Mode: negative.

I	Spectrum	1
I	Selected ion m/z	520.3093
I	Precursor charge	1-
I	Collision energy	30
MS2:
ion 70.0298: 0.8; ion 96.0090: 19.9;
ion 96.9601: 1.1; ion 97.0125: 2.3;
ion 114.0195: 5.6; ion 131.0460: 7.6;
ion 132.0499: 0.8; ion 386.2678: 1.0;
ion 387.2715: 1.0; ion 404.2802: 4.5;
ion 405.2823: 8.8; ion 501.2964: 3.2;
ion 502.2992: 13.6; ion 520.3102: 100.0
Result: Ion C28H43N2O7-, likely [M-H]- of C28H44N2O7; structure open. Likely class: Steroids and steroid derivatives. The selected precursor is its M+1 isotope peak. Estimated probability 0.88. Elutes at 4.1 min.

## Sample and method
Organism: Mus musculus
Mass spectrometer: Thermo Orbitrap Exploris 120
This injection: time: 8 weeks; material: ileal contents; strain: C57BL/6J; extract: 80% methanol-water; treatment: saline control (gavage); dose: 0 mg/kg
Dataset: High fluoride exposure disrupts the intestinal microbiota and induces intestinal barrier damage
Accession: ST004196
